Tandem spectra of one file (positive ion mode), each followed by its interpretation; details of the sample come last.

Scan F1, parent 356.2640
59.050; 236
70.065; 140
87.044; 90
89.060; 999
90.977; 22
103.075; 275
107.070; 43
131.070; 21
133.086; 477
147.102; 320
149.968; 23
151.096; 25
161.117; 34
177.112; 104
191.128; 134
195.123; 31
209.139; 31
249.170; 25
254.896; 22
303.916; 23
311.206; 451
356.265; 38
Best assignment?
Tentative composition C16H38NO7+. Class: Organooxygen compounds. Observed at 2.6 min.
Annotated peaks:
59.050 C3H7O+
87.044 C4H7O2+
89.060 C4H9O2+
103.075 C5H11O2+
107.070 C4H11O3+
133.086 C6H13O3+
147.102 C7H15O3+
177.112 C8H17O4+
191.128 C9H19O4+
311.206 C14H31O7+ loss of C2H7N
356.265 C16H38NO7+ precursor

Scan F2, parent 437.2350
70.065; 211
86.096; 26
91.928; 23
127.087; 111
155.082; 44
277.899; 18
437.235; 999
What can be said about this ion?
Tentative composition C19H34N4NaO6+. This ion alone may not settle the call. Observed at 2.6 min.
Annotated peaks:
70.065 C4H8N+
86.096 C5H12N+
127.087 C6H11N2O+
155.082 C7H11N2O2+
437.235 C19H34N4NaO6+ precursor

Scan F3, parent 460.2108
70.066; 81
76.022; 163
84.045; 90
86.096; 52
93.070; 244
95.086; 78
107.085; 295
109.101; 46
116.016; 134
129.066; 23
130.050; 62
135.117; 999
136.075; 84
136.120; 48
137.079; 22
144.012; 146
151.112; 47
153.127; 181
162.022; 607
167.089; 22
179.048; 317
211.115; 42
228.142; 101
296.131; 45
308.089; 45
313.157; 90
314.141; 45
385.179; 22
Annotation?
Likely formula C20H33N3O7S ([M+H]+, ion C20H34N3O7S+). Class: Carboxylic acids and derivatives. Observed at 2.6 min.
Annotated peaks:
70.066 C4H8N+
76.022 C2H6NS+
84.045 C4H6NO+
86.096 C5H12N+
93.070 C7H9+
95.086 C7H11+
107.085 C8H11+
109.101 C8H13+
116.016 C4H6NOS+
130.050 C5H8NO3+
135.117 C10H15+
136.075 C8H10NO+
144.012 C5H6NO2S+
151.112 C10H15O+
153.127 C10H17O+
162.022 C5H8NO3S+
211.115 C12H19OS+
228.142 C12H22NOS+
296.131 C15H22NO3S+
313.157 C15H25N2O3S+
314.141 C15H24NO4S+

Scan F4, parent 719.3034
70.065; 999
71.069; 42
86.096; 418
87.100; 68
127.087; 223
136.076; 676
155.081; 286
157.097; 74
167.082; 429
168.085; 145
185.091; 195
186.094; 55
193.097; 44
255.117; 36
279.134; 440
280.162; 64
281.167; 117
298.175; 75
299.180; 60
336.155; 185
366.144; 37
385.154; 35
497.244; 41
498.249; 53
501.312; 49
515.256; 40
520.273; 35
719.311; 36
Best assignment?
Likely formula C36H42N6O10 ([M+H]+, ion C36H43N6O10+). Class: Polypeptides. This scan alone may not settle the call. Observed at 2.8 min.
Ranked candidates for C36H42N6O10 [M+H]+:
NC(Cc1ccc(O)cc1)C(=O)NCC(=O)NC(Cc1ccc(O)cc1)C(=O)NCC(=O)N1CCCC1C(=O)NC(Cc1ccc(O)cc1)C(=O)O (in silico): 0.17
something else: 0.83
Annotated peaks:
70.065 C4H8N+
86.096 C5H12N+
127.087 C6H11N2O+
136.076 C8H10NO+
155.081 C7H11N2O2+
157.097 C7H13N2O2+
167.082 C8H11N2O2+
185.091 C8H13N2O3+
193.097 C10H13N2O2+
298.175 C14H24N3O4+
299.180 C23H23+
336.155 C16H22N3O5+
497.244 C31H33N2O4+
501.312 C32H41N2O3+
515.256 C31H35N2O5+
719.311 C36H43N6O10+ precursor

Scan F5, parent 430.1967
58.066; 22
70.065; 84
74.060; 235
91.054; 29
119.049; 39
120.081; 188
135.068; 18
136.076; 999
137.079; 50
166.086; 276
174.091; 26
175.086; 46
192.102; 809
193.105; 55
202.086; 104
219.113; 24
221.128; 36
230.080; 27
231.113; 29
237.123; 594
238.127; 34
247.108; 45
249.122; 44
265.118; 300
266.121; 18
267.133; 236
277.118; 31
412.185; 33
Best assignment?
Likely Tyr-Thr-Phe, CC(O)C(NC(=O)C(N)Cc1ccc(O)cc1)C(=O)NC(Cc1ccccc1)C(=O)O or a close isomer (C22H27N3O6, [M+H]+). Class: Carboxylic acids and derivatives. Observed at 2.7 min.
Ranked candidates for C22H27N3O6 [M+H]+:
Tyr-Thr-Phe, CC(O)C(NC(=O)C(N)Cc1ccc(O)cc1)C(=O)NC(Cc1ccccc1)C(=O)O: 0.76
something else: 0.24
Annotated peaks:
70.065 C4H8N+
74.060 C3H8NO+
120.081 C8H10N+
136.076 C8H10NO+
166.086 C9H12NO2+
175.086 C10H11N2O+
192.102 C11H14NO2+
202.086 C12H12NO2+
237.123 C12H17N2O3+
247.108 C13H15N2O3+
249.122 C13H17N2O3+
265.118 C13H17N2O4+
267.133 C13H19N2O4+

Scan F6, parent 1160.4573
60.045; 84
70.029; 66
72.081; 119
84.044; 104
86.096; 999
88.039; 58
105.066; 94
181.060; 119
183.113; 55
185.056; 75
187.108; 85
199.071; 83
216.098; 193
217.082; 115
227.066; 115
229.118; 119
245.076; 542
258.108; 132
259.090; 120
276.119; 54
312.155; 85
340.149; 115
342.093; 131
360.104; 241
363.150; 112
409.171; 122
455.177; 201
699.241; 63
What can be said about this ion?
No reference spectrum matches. No formula scored well. Small ions: 105.066 C3H9N2O2+, 88.039 C3H6NO2+, 86.096 C5H12N+, 84.044 C4H6NO+, 72.081 C4H10N+, 70.029 C3H4NO+, 60.045 C2H6NO+. Possible markers: 86.096 (leucine or isoleucine immonium). Observed at 2.7 min.

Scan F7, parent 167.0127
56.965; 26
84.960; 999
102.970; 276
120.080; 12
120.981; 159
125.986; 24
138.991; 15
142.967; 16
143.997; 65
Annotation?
Likely inorganic or metal-containing ion. Observed at 2.7 min.

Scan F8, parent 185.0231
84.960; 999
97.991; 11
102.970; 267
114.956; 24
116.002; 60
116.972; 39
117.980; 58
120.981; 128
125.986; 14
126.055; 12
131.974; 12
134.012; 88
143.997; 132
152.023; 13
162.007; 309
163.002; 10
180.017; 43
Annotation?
Likely calcium adduct ion: CaC5H9N2O3+. Observed at 2.7 min.

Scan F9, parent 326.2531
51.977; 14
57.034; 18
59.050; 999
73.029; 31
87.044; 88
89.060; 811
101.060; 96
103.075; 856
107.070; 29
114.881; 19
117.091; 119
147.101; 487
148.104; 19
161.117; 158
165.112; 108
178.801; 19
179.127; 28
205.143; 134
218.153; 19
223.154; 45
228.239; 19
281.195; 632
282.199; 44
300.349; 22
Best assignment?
Tentative composition C15H36NO6+. Observed at 2.7 min.
Annotated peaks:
59.050 C3H7O+
87.044 C4H7O2+
89.060 C4H9O2+
101.060 C5H9O2+
103.075 C5H11O2+
117.091 C6H13O2+
147.101 C7H15O3+
161.117 C8H17O3+
165.112 C7H17O4+
223.154 C10H23O5+
281.195 C13H29O6+ loss of C2H7N

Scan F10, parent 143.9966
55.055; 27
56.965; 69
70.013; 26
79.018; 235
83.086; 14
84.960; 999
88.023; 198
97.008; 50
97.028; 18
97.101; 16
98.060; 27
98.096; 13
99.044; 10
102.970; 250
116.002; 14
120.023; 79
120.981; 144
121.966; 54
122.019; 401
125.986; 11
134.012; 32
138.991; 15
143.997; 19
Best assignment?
Likely inorganic or metal-containing ion. This scan alone may not settle the call. Observed at 2.7 min.

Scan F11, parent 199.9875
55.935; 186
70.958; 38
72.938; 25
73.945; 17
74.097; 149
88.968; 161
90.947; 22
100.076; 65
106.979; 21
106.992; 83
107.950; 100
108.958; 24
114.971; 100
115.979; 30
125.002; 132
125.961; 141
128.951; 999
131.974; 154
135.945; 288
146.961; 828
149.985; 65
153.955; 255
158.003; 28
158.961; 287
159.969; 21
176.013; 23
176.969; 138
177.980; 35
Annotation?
Likely inorganic or metal-containing ion. Observed at 2.9 min.

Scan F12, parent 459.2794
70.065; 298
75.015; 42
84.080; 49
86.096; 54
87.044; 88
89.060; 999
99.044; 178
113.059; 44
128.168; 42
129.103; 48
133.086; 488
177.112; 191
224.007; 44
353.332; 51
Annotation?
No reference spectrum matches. No formula scored well. Small ions: 133.086 C6H13O3+, 99.044 C5H7O2+, 89.060 C4H9O2+, 87.044 C4H7O2+, 86.096 C5H12N+, 70.065 C4H8N+. Possible markers: 133.086 (polyethylene glycol unit), 89.060 (polyethylene glycol unit), 70.065 (proline immonium). Observed at 2.8 min.

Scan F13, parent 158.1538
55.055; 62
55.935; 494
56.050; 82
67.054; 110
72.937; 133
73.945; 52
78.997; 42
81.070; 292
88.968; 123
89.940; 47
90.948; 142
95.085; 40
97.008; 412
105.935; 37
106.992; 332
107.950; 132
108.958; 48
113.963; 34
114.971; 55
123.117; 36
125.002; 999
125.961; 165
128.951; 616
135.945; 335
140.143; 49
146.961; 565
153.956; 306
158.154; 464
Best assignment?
The ion is C9H20NO+. This scan alone may not settle the call. Some main peaks are unassigned, so the spectrum may be mixed. Observed at 2.7 min.

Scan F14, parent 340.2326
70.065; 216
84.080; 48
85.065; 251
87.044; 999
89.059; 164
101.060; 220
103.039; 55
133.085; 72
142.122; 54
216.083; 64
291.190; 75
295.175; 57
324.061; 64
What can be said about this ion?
Tentative composition C15H34NO7+. Observed at 2.7 min.
Annotated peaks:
85.065 C5H9O+
87.044 C4H7O2+
89.059 C4H9O2+
101.060 C5H9O2+
103.039 C4H7O3+
133.085 C6H13O3+
295.175 C13H27O7+ loss of C2H7N

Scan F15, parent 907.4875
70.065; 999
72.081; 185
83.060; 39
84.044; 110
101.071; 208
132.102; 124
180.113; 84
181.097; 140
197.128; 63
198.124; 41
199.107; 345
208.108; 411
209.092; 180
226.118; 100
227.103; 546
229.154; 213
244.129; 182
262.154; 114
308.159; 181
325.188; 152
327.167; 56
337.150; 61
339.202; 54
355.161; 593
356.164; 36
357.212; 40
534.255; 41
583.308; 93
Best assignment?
Likely formula C41H66N10O13 ([M+H]+, ion C41H67N10O13+). Observed at 2.7 min.
Annotated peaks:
70.065 C4H8N+
72.081 C4H10N+
84.044 C4H6NO+
101.071 C4H9N2O+
132.102 C6H14NO2+
180.113 C9H14N3O+
181.097 C9H13N2O2+
197.128 C10H17N2O2+
198.124 C9H16N3O2+
199.107 C9H15N2O3+
208.108 C10H14N3O2+
209.092 C10H13N2O3+
226.118 C10H16N3O3+
227.103 C10H15N2O4+
229.154 C11H21N2O3+
244.129 C10H18N3O4+
262.154 C14H20N3O2+
308.159 C15H22N3O4+

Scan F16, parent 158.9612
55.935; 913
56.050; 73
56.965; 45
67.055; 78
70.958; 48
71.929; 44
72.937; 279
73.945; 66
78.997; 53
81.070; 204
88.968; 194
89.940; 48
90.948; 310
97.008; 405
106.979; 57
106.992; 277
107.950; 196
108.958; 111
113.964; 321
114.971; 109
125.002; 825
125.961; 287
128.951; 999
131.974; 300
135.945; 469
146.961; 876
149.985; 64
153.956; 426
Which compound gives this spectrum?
Likely inorganic or metal-containing ion. Observed at 2.6 min.

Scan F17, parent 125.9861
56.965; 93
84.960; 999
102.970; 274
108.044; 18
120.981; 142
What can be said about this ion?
Likely calcium adduct ion: CaC3H4NO2+. Observed at 2.6 min.

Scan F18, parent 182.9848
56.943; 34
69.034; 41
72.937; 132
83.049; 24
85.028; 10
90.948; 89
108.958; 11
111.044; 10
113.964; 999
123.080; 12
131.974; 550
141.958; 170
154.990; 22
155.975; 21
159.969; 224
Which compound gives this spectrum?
Likely inorganic or metal-containing ion. Observed at 2.7 min.

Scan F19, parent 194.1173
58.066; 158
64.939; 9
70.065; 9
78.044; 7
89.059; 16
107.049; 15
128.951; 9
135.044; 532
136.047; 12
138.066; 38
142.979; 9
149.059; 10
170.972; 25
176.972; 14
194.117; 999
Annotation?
[M]+ of C11H16NO2; best candidate, uncertain: (4-carboxyphenyl)methyl-trimethylazanium, C[N+](C)(C)Cc1ccc(C(=O)O)cc1. Observed at 2.7 min.
Ranked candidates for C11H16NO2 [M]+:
(4-carboxyphenyl)methyl-trimethylazanium, C[N+](C)(C)Cc1ccc(C(=O)O)cc1: 0.57
(3-carboxyphenyl)methyl-trimethylazanium, C[N+](C)(C)Cc1cccc(C(=O)O)c1: 0.06
something else: 0.37
Annotated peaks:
58.066 C3H8N+
135.044 C8H7O2+ loss of C3H9N
194.117 C11H16NO2+ precursor

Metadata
Source: Homo sapiens
Instrument: Q Exactive
Preparation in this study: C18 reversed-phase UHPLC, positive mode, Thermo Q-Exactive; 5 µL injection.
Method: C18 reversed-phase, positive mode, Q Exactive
Time: 19:00
Dataset: SEED - - part 1 Jan 2018
Repository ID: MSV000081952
